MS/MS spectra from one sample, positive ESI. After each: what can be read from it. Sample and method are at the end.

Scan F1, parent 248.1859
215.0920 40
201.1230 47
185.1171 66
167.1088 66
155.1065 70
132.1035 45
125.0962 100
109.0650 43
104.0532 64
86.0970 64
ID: Tentative composition C12H26NO4+. A better scan would help confirm this. Retention time: 0.8 min.

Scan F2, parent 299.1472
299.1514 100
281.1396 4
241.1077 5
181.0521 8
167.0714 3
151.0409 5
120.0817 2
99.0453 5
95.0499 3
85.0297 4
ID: Low-mass fragments fit 95.0499 C6H7O+. No formula scored well. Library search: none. Retention time: 0.8 min.

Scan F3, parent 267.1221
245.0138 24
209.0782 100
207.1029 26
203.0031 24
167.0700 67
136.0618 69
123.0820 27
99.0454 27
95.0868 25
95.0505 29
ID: No formula scored well. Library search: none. Retention time: 0.8 min.

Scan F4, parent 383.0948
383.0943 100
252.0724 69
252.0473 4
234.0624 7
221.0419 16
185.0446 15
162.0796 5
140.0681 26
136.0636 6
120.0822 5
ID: Tentative composition C15H20NaO10+. Retention time: 0.8 min.

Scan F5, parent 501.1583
501.1576 100 precursor
369.1230 4
318.0940 3 C13H18O9+•
317.0844 20 C11H18NaO9+
229.0701 1
225.1134 1
207.0648 3 C11H11O4+
206.0582 4 C11H10O4+•
140.0687 4
137.0614 4
ID: Tentatively COc1cc(OC)c(OC2OC(COC3OCC(O)(CO)C3O)C(O)C(O)C2O)c(OC)c1 or a related isomer (C20H30O13, [M+Na]+). Retention time: 0.8 min.

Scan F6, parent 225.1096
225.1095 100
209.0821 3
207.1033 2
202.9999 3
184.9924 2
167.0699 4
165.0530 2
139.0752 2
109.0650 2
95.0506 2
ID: C10H18NaO4+; most likely C10H18O4 as [M+Na]+. No structure assigned. Retention time: 0.8 min.

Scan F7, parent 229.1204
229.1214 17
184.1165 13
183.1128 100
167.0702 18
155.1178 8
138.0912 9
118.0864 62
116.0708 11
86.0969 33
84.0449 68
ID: Low-mass fragments fit 118.0864 C5H12NO2+, 116.0708 C5H10NO2+, 86.0969 C5H12N+, 84.0449 C4H6NO+. No formula scored well. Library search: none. Retention time: 0.8 min.

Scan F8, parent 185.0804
149.0596 26 C9H9O2+ loss of 2 H2O
141.0909 48 C8H13O2+ loss of CO2
139.0753 32 C8H11O2+ loss of CH2O2
126.0914 100
125.0598 80 C7H9O2+ loss of C2H4O2
121.0649 32 C8H9O+ loss of CH2O2 + H2O
109.0650 41 C7H9O+ loss of C2H4O3
98.0605 27
97.0652 32 C6H9O+ loss of C3H4O3
81.0704 36 C6H9+
ID: C9H13O4+; most likely C9H12O4 as [M+H]+. No structure assigned. Retention time: 0.8 min.
Structure candidates for C9H12O4 [M+H]+, most likely first: Vanylglycol, COc1cc(C(O)CO)ccc1O 0.15 | other 0.85

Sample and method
Organism or sample type: Homo sapiens
Instrument: Q Exactive
Material: skin swab
Data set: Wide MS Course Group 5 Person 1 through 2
